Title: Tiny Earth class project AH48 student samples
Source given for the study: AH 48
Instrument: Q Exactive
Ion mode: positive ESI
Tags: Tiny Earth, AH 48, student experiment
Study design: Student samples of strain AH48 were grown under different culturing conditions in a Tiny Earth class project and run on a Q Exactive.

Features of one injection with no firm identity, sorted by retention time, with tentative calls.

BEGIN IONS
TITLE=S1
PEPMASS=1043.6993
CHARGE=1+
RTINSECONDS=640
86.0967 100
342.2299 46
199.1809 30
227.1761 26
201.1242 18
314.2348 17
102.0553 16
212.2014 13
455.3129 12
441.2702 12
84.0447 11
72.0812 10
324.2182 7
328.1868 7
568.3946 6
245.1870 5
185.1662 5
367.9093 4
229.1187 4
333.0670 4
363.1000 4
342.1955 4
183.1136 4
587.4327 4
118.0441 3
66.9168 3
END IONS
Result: Likely formula C51H91N7O14 ([M+NH4]+, ion C51H95N8O14+).
Annotated peaks: m/z 441.2702 C20H41O10+ | m/z 342.2299 C19H28N5O+ | m/z 328.1868 C15H26N3O5+ | m/z 314.2348 C18H28N5+ | m/z 245.1870 C12H25N2O3+ | m/z 229.1187 C10H17N2O4+ | m/z 227.1761 C12H23N2O2+ | m/z 212.2014 C13H26NO+ | m/z 201.1242 C9H17N2O3+ | m/z 199.1809 C11H23N2O+ | m/z 185.1662 C10H21N2O+ | m/z 102.0553 C4H8NO2+ | m/z 86.0967 C5H12N+ | m/z 84.0447 C4H6NO+ | m/z 72.0812 C4H10N+
Ranked candidates for C51H91N7O14 [M+NH4]+: CC(C)CCCCCCCC(O)CC(=O)NC(CCC(=O)O)C(=O)NC(CC(C)C)C(=O)NC(CC(C)C)C(=O)NC(C(=O)NC(CC(=O)O)C(=O)NC(CC(C)C)C(=O)NC(CC(C)C)C(=O)O)C(C)C (0.48) | other (0.52)

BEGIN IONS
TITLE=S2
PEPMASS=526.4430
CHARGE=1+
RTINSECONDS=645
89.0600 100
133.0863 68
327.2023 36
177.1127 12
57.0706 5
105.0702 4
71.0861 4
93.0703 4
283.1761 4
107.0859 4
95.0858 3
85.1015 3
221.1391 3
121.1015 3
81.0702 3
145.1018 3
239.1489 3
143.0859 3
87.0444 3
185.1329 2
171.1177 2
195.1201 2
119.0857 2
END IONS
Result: No annotation.

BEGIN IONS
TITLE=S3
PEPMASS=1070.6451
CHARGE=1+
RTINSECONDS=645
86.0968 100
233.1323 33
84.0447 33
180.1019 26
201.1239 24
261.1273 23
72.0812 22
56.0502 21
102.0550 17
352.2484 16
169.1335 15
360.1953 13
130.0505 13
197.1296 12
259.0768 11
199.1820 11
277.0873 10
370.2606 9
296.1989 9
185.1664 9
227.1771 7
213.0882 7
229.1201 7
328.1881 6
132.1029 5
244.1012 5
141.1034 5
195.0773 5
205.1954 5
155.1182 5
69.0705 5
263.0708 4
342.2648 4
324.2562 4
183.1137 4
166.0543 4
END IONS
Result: Ion formula probably C52H92N7O14S+.
Annotated peaks: m/z 352.2484 C20H34NO4+ | m/z 342.2648 C19H36NO4+ | m/z 229.1201 C11H13N6+ | m/z 205.1954 C15H25+ | m/z 201.1239 C9H17N2O3+ | m/z 199.1820 C11H23N2O+ | m/z 197.1296 C10H17N2O2+ | m/z 195.0773 C9H11N2O3+ | m/z 185.1664 C10H21N2O+ | m/z 183.1137 C9H15N2O2+ | m/z 180.1019 C10H14NO2+ | m/z 169.1335 C9H17N2O+ | m/z 166.0543 C5H12NO3S+ | m/z 155.1182 C8H15N2O+ | m/z 141.1034 C7H13N2O+ | m/z 132.1029 C6H14NO2+ | m/z 130.0505 C5H8NO3+ | m/z 102.0550 C4H8NO2+ | m/z 86.0968 C5H12N+ | m/z 84.0447 C4H6NO+ | m/z 72.0812 C4H10N+ | m/z 69.0705 C5H9+ | m/z 56.0502 C3H6N+

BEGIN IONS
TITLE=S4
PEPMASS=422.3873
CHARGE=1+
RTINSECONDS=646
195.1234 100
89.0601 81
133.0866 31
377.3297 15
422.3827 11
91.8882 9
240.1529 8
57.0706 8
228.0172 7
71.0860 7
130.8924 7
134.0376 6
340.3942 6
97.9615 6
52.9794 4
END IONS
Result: Likely formula C23H48O5 ([M+NH4]+, ion C23H52NO5+).
Annotated peaks: m/z 422.3827 C23H52NO5+ (precursor) | m/z 195.1234 C8H19O5+ | m/z 71.0860 C5H11+ | m/z 57.0706 C4H9+
Ranked candidates for C23H48O5 [M+NH4]+: 2-[2-[2-(2-pentadecoxyethoxy)ethoxy]ethoxy]ethanol, CCCCCCCCCCCCCCCOCCOCCOCCOCCO (0.48) | other (0.52)

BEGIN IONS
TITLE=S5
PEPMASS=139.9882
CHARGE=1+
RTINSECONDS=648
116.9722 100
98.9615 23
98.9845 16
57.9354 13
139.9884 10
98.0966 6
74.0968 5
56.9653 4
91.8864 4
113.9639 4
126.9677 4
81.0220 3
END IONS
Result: Reads as inorganic or metal-containing ion.

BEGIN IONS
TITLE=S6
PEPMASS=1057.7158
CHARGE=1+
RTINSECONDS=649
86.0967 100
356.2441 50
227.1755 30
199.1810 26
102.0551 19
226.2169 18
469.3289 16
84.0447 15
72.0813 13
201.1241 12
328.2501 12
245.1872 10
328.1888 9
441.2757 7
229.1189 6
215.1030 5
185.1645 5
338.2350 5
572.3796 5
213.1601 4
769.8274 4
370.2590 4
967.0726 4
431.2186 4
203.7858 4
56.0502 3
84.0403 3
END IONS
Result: Tentatively CCCCCCCCCCCC(O)CC(=O)NC(CCC(=O)O)C(=O)NC(CC(C)C)C(=O)NC(CC(C)C)C(=O)NC(C(=O)NC(CC(=O)O)C(=O)NC(CC(C)C)C(=O)NC(CC(C)C)C(=O)O)C(C)C or a related isomer (C52H93N7O14, [M+NH4]+).
Annotated peaks: m/z 441.2757 C26H37N2O4+ | m/z 356.2441 C19H34NO5+ | m/z 338.2350 C20H28N5+ | m/z 245.1872 C12H25N2O3+ | m/z 229.1189 C10H17N2O4+ | m/z 227.1755 C12H23N2O2+ | m/z 226.2169 C14H28NO+ | m/z 215.1030 C9H15N2O4+ | m/z 213.1601 C11H21N2O2+ | m/z 201.1241 C9H17N2O3+ | m/z 199.1810 C11H23N2O+ | m/z 185.1645 C10H21N2O+ | m/z 102.0551 C4H8NO2+ | m/z 86.0967 C5H12N+ | m/z 84.0447 C4H6NO+ | m/z 72.0813 C4H10N+
Ranked candidates for C52H93N7O14 [M+NH4]+: CC(C)CCCCCCCCC(O)CC(=O)NC(CCC(=O)O)C(=O)NC(CC(C)C)C(=O)NC(CC(C)C)C(=O)NC(C(=O)NC(CC(=O)O)C(=O)NC(CC(C)C)C(=O)NC(CC(C)C)C(=O)O)C(C)C (0.10) | CCCCCCCCCCCC(O)CC(=O)NC(CCC(=O)O)C(=O)NC(CC(C)C)C(=O)NC(CC(C)C)C(=O)NC(C(=O)NC(CC(=O)O)C(=O)NC(CC(C)C)C(=O)NC(CC(C)C)C(=O)O)C(C)C (0.06) | Gageostatin A, CCC(C)CCCCCCCC(O)CC(=O)NC(CCC(=O)O)C(=O)NC(CC(C)C)C(=O)NC(CC(C)C)C(=O)NC(C(=O)NC(CC(=O)O)C(=O)NC(CC(C)C)C(=O)NC(CC(C)C)C(=O)O)C(C)C (0.04) | other (0.80)

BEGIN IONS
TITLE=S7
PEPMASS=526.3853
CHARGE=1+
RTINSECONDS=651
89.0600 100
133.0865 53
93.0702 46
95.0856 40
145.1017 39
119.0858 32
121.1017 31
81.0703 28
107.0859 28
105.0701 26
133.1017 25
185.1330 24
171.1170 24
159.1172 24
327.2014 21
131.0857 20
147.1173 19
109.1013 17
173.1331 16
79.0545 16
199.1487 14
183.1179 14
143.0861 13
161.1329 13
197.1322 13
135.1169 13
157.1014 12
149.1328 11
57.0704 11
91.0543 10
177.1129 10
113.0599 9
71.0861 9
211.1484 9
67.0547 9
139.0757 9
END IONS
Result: Not annotated.

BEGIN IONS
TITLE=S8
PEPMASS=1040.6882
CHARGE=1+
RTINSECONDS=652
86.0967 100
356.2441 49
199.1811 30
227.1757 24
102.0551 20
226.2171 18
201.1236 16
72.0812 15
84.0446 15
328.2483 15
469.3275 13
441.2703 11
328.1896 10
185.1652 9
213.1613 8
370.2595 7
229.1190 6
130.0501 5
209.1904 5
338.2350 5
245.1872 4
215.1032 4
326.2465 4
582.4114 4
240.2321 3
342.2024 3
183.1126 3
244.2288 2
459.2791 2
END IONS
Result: Tentatively CCCCCCCCCCCC(O)CC(=O)NC(CCC(=O)O)C(=O)NC(CC(C)C)C(=O)NC(CC(C)C)C(=O)NC(C(=O)NC(CC(=O)O)C(=O)NC(CC(C)C)C(=O)NC(CC(C)C)C(=O)O)C(C)C or a related isomer (C52H93N7O14, [M+H]+). Class: Carboxylic acids and derivatives.
Annotated peaks: m/z 469.3275 C25H45N2O6+ | m/z 441.2703 C20H41O10+ | m/z 370.2595 C20H36NO5+ | m/z 356.2441 C19H34NO5+ | m/z 338.2350 C20H28N5+ | m/z 328.2483 C18H34NO4+ | m/z 328.1896 C16H22N7O+ | m/z 245.1872 C12H25N2O3+ | m/z 229.1190 C10H17N2O4+ | m/z 227.1757 C12H23N2O2+ | m/z 226.2171 C14H28NO+ | m/z 213.1613 C11H21N2O2+ | m/z 209.1904 C14H25O+ | m/z 201.1236 C9H17N2O3+ | m/z 199.1811 C11H23N2O+ | m/z 185.1652 C10H21N2O+ | m/z 130.0501 C5H8NO3+ | m/z 102.0551 C4H8NO2+ | m/z 86.0967 C5H12N+ | m/z 84.0446 C4H6NO+ | m/z 72.0812 C4H10N+
Ranked candidates for C52H93N7O14 [M+H]+: CC(C)CCCCCCCCC(O)CC(=O)NC(CCC(=O)O)C(=O)NC(CC(C)C)C(=O)NC(CC(C)C)C(=O)NC(C(=O)NC(CC(=O)O)C(=O)NC(CC(C)C)C(=O)NC(CC(C)C)C(=O)O)C(C)C (0.14) | Gageostatin A, CCC(C)CCCCCCCC(O)CC(=O)NC(CCC(=O)O)C(=O)NC(CC(C)C)C(=O)NC(CC(C)C)C(=O)NC(C(=O)NC(CC(=O)O)C(=O)NC(CC(C)C)C(=O)NC(CC(C)C)C(=O)O)C(C)C (0.08) | CCCCCCCCCCCC(O)CC(=O)NC(CCC(=O)O)C(=O)NC(CC(C)C)C(=O)NC(CC(C)C)C(=O)NC(C(=O)NC(CC(=O)O)C(=O)NC(CC(C)C)C(=O)NC(CC(C)C)C(=O)O)C(C)C (0.07) | other (0.71)

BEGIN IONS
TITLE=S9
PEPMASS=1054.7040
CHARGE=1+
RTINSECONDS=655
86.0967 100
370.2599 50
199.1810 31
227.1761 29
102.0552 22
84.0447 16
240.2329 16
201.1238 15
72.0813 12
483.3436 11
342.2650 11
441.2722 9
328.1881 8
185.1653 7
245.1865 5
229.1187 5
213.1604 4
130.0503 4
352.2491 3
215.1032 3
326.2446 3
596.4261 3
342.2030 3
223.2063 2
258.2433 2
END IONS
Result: Tentatively CCC(C)CCCCCCCCC(O)CC(=O)NC(CCC(=O)O)C(=O)NC(CC(C)C)C(=O)NC(CC(C)C)C(=O)NC(C(=O)NC(CC(=O)O)C(=O)NC(CC(C)C)C(=O)NC(CC(C)C)C(=O)O)C(C)C or a related isomer (C53H95N7O14, [M+H]+). Class: Carboxylic acids and derivatives.
Annotated peaks: m/z 483.3436 C26H47N2O6+ | m/z 370.2599 C20H36NO5+ | m/z 342.2650 C19H36NO4+ | m/z 245.1865 C12H25N2O3+ | m/z 240.2329 C15H30NO+ | m/z 229.1187 C10H17N2O4+ | m/z 227.1761 C12H23N2O2+ | m/z 201.1238 C9H17N2O3+ | m/z 199.1810 C11H23N2O+ | m/z 185.1653 C10H21N2O+ | m/z 102.0552 C4H8NO2+ | m/z 86.0967 C5H12N+ | m/z 84.0447 C4H6NO+ | m/z 72.0813 C4H10N+
Ranked candidates for C53H95N7O14 [M+H]+: CCC(C)CCCCCCCCC(O)CC(=O)NC(CCC(=O)O)C(=O)NC(CC(C)C)C(=O)NC(CC(C)C)C(=O)NC(C(=O)NC(CC(=O)O)C(=O)NC(CC(C)C)C(=O)NC(CC(C)C)C(=O)O)C(C)C (0.19) | CC(C)CCCCCCCCCC(O)CC(=O)NC(CCC(=O)O)C(=O)NC(CC(C)C)C(=O)NC(CC(C)C)C(=O)NC(C(=O)NC(CC(=O)O)C(=O)NC(CC(C)C)C(=O)NC(CC(C)C)C(=O)O)C(C)C (0.12) | Gageostatin B, CCC(C)CC(C)CCCCCC(O)CC(=O)NC(CCC(=O)O)C(=O)NC(CC(C)C)C(=O)NC(CC(C)C)C(=O)NC(C(=O)NC(CC(=O)O)C(=O)NC(CC(C)C)C(=O)NC(CC(C)C)C(=O)O)C(C)C (0.05) | other (0.64)

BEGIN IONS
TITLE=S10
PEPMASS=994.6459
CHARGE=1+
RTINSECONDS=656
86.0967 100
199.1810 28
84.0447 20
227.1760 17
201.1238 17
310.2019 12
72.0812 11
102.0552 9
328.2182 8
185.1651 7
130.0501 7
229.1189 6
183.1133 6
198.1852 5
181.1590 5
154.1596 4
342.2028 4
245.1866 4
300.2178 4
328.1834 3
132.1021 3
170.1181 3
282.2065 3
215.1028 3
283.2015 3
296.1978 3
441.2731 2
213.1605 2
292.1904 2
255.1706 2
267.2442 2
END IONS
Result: Likely formula C50H87N7O13 ([M+H]+, ion C50H88N7O13+).
Annotated peaks: m/z 310.2019 C17H28NO4+ | m/z 229.1189 C10H17N2O4+ | m/z 227.1760 C12H23N2O2+ | m/z 201.1238 C9H17N2O3+ | m/z 199.1810 C11H23N2O+ | m/z 198.1852 C12H24NO+ | m/z 185.1651 C10H21N2O+ | m/z 183.1133 C9H15N2O2+ | m/z 181.1590 C12H21O+ | m/z 154.1596 C10H20N+ | m/z 130.0501 C5H8NO3+ | m/z 102.0552 C4H8NO2+ | m/z 86.0967 C5H12N+ | m/z 84.0447 C4H6NO+ | m/z 72.0812 C4H10N+
Ranked candidates for C50H87N7O13 [M+H]+: CCCCCCCCCC1CC(=O)NC(CCC(=O)O)C(=O)NC(CC(C)C)C(=O)NC(CC(C)C)C(=O)NC(C(C)C)C(=O)NC(CC(=O)O)C(=O)NC(CC(C)C)C(=O)NC(CC(C)C)C(=O)O1 (0.23) | Lipopeptide NO, CC(C)CCCCCCC1CC(=O)NC(CCC(=O)O)C(=O)NC(CC(C)C)C(=O)NC(CC(C)C)C(=O)NC(C(C)C)C(=O)NC(CC(=O)O)C(=O)NC(CC(C)C)C(=O)NC(CC(C)C)C(=O)O1 (0.20) | other (0.57)

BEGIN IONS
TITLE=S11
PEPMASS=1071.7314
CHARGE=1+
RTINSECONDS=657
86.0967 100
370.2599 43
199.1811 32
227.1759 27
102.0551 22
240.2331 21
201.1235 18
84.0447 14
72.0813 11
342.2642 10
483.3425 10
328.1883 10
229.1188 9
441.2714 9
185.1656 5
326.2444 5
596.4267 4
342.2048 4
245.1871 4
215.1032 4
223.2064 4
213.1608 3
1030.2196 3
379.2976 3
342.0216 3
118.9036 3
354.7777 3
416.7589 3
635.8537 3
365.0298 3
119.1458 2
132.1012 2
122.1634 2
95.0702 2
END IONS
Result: Tentatively CCC(C)CCCCCCCCC(O)CC(=O)NC(CCC(=O)O)C(=O)NC(CC(C)C)C(=O)NC(CC(C)C)C(=O)NC(C(=O)NC(CC(=O)O)C(=O)NC(CC(C)C)C(=O)NC(CC(C)C)C(=O)O)C(C)C or a related isomer (C53H95N7O14, [M+NH4]+).
Annotated peaks: m/z 483.3425 C22H43N8O4+ | m/z 370.2599 C20H36NO5+ | m/z 342.2642 C19H36NO4+ | m/z 326.2444 C17H32N3O3+ | m/z 240.2331 C15H30NO+ | m/z 229.1188 C10H17N2O4+ | m/z 227.1759 C12H23N2O2+ | m/z 201.1235 C9H17N2O3+ | m/z 199.1811 C11H23N2O+ | m/z 185.1656 C10H21N2O+ | m/z 102.0551 C4H8NO2+ | m/z 86.0967 C5H12N+ | m/z 84.0447 C4H6NO+ | m/z 72.0813 C4H10N+
Ranked candidates for C53H95N7O14 [M+NH4]+: CCC(C)CCCCCCCCC(O)CC(=O)NC(CCC(=O)O)C(=O)NC(CC(C)C)C(=O)NC(CC(C)C)C(=O)NC(C(=O)NC(CC(=O)O)C(=O)NC(CC(C)C)C(=O)NC(CC(C)C)C(=O)O)C(C)C (0.27) | CC(C)CCCCCCCCCC(O)CC(=O)NC(CCC(=O)O)C(=O)NC(CC(C)C)C(=O)NC(CC(C)C)C(=O)NC(C(=O)NC(CC(=O)O)C(=O)NC(CC(C)C)C(=O)NC(CC(C)C)C(=O)O)C(C)C (0.19) | Gageostatin B, CCC(C)CC(C)CCCCCC(O)CC(=O)NC(CCC(=O)O)C(=O)NC(CC(C)C)C(=O)NC(CC(C)C)C(=O)NC(C(=O)NC(CC(=O)O)C(=O)NC(CC(C)C)C(=O)NC(CC(C)C)C(=O)O)C(C)C (0.10) | CCCCCCCCCCCCC(O)CC(=O)NC(CCC(=O)O)C(=O)NC(CC(C)C)C(=O)NC(CC(C)C)C(=O)NC(C(=O)NC(CC(=O)O)C(=O)NC(CC(C)C)C(=O)NC(CC(C)C)C(=O)O)C(C)C (in silico) (0.03) | other (0.41)

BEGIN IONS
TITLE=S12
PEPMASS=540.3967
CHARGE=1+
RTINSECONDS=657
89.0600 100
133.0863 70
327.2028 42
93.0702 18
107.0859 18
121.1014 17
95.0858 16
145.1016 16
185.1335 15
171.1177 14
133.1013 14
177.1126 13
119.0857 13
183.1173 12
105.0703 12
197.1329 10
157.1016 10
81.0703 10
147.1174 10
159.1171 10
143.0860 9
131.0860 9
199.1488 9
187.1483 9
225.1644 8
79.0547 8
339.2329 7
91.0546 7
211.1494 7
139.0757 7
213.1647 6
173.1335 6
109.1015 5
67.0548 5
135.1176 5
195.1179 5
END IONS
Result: Not annotated.

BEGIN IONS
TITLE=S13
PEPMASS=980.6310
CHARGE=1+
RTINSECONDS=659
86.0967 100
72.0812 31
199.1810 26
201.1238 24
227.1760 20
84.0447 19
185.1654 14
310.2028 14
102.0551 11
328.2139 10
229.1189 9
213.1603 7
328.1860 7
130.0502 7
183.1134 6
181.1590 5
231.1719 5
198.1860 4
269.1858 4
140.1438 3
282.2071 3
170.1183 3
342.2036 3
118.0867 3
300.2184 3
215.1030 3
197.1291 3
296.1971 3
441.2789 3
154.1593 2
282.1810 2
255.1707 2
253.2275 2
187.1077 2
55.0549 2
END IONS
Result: Tentatively CC(C)CCCCCCC1CC(=O)NC(CCC(=O)O)C(=O)NC(CC(C)C)C(=O)NC(CC(C)C)C(=O)NC(C(C)C)C(=O)NC(CC(=O)O)C(=O)NC(CC(C)C)C(=O)NC(C(C)C)C(=O)O1 or a related isomer (C49H85N7O13, [M+H]+). Class: Peptidomimetics.
Annotated peaks: m/z 231.1719 C11H23N2O3+ | m/z 229.1189 C10H17N2O4+ | m/z 227.1760 C12H23N2O2+ | m/z 213.1603 C11H21N2O2+ | m/z 201.1238 C9H17N2O3+ | m/z 199.1810 C11H23N2O+ | m/z 198.1860 C12H24NO+ | m/z 185.1654 C10H21N2O+ | m/z 183.1134 C9H15N2O2+ | m/z 181.1590 C12H21O+ | m/z 130.0502 C5H8NO3+ | m/z 102.0551 C4H8NO2+ | m/z 86.0967 C5H12N+ | m/z 84.0447 C4H6NO+ | m/z 72.0812 C4H10N+
Ranked candidates for C49H85N7O13 [M+H]+: CC(C)CCCCCCC1CC(=O)NC(CCC(=O)O)C(=O)NC(CC(C)C)C(=O)NC(CC(C)C)C(=O)NC(C(C)C)C(=O)NC(CC(=O)O)C(=O)NC(CC(C)C)C(=O)NC(C(C)C)C(=O)O1 (0.24) | CCCCCCCCCC1CC(=O)NC(CCC(=O)O)C(=O)NC(CC(C)C)C(=O)NC(CC(C)C)C(=O)NC(C(C)C)C(=O)NC(CC(=O)O)C(=O)NC(CC(C)C)C(=O)NC(C(C)C)C(=O)O1 (in silico) (0.03) | other (0.73)

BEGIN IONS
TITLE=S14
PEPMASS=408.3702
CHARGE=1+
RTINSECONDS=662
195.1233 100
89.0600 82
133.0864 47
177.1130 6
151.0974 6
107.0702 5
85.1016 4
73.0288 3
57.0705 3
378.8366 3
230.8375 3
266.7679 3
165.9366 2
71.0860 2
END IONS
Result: Tentatively 2-[2-[2-(2-tetradecoxyethoxy)ethoxy]ethoxy]ethanol, CCCCCCCCCCCCCCOCCOCCOCCOCCO or a related isomer (C22H46O5, [M+NH4]+).
Annotated peaks: m/z 195.1233 C8H19O5+ | m/z 151.0974 C6H15O4+ | m/z 107.0702 C4H11O3+
Ranked candidates for C22H46O5 [M+NH4]+: 2-[2-[2-(2-tetradecoxyethoxy)ethoxy]ethoxy]ethanol, CCCCCCCCCCCCCCOCCOCCOCCOCCO (0.64) | other (0.36)

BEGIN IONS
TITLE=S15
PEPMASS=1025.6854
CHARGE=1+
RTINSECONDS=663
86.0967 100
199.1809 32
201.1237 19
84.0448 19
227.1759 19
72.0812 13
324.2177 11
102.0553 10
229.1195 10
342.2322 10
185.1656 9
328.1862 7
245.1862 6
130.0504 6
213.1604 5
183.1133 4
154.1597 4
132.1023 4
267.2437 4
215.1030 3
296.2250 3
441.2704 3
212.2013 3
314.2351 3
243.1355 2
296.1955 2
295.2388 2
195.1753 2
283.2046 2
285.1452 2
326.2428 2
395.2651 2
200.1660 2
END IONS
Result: Likely formula C51H89N7O13 ([M+NH4]+, ion C51H93N8O13+).
Annotated peaks: m/z 342.2322 C21H30N2O2+• | m/z 324.2177 C18H30NO4+ | m/z 245.1862 C12H25N2O3+ | m/z 227.1759 C12H23N2O2+ | m/z 213.1604 C11H21N2O2+ | m/z 201.1237 C9H17N2O3+ | m/z 199.1809 C11H23N2O+ | m/z 185.1656 C10H21N2O+ | m/z 183.1133 C9H15N2O2+ | m/z 154.1597 C10H20N+ | m/z 132.1023 C6H14NO2+ | m/z 130.0504 C5H8NO3+ | m/z 102.0553 C4H8NO2+ | m/z 86.0967 C5H12N+ | m/z 84.0448 C4H6NO+ | m/z 72.0812 C4H10N+
Ranked candidates for C51H89N7O13 [M+NH4]+: Surfactin A, CC(C)CCCCCCCC1CC(=O)NC(CCC(=O)O)C(=O)NC(CC(C)C)C(=O)NC(CC(C)C)C(=O)NC(C(C)C)C(=O)NC(CC(=O)O)C(=O)NC(CC(C)C)C(=O)NC(CC(C)C)C(=O)O1 (0.29) | CCC(C)CCCCCCC1CC(=O)NC(CCC(=O)O)C(=O)NC(CC(C)C)C(=O)NC(CC(C)C)C(=O)NC(C(C)C)C(=O)NC(CC(=O)O)C(=O)NC(CC(C)C)C(=O)NC(C(C)CC)C(=O)O1 (0.17) | CCC(C)C1NC(=O)C(CC(C)C)NC(=O)C(CC(=O)O)NC(=O)C(C(C)C)NC(=O)C(CC(C)C)NC(=O)C(CC(C)C)NC(=O)C(CCC(=O)O)NC(=O)CC(CCCCCCCC(C)C)OC1=O (0.13) | CCC(C)CCCCCCC1CC(=O)NC(CCC(=O)O)C(=O)NC(CC(C)C)C(=O)NC(CC(C)C)C(=O)NC(C(C)C)C(=O)NC(CC(=O)O)C(=O)NC(CC(C)C)C(=O)NC(CC(C)C)C(=O)O1 (0.08) | other (0.33)

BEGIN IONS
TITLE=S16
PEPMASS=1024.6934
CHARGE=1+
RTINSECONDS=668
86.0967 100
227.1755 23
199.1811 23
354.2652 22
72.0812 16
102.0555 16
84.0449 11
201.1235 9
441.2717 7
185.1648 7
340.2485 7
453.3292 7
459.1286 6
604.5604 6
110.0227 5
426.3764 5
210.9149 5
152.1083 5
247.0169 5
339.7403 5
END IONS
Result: Tentatively CCCCCCCCCCCCCC(=O)NC(CCC(=O)O)C(=O)NC(CC(C)C)C(=O)NC(CC(C)C)C(=O)NC(C(=O)NC(CC(=O)O)C(=O)NC(CC(C)C)C(=O)NC(CC(C)C)C(=O)O)C(C)C or a related isomer (C52H93N7O13, [M+H]+). Class: Carboxylic acids and derivatives.
Annotated peaks: m/z 340.2485 C19H34NO4+ | m/z 227.1755 C12H23N2O2+ | m/z 201.1235 C9H17N2O3+ | m/z 199.1811 C11H23N2O+ | m/z 185.1648 C10H21N2O+ | m/z 152.1083 C9H14NO+ | m/z 102.0555 C4H8NO2+ | m/z 86.0967 C5H12N+ | m/z 84.0449 C4H6NO+ | m/z 72.0812 C4H10N+
Ranked candidates for C52H93N7O13 [M+H]+: CCCCCCCCCCCCCC(=O)NC(CCC(=O)O)C(=O)NC(CC(C)C)C(=O)NC(CC(C)C)C(=O)NC(C(=O)NC(CC(=O)O)C(=O)NC(CC(C)C)C(=O)NC(CC(C)C)C(=O)O)C(C)C (0.21) | other (0.79)
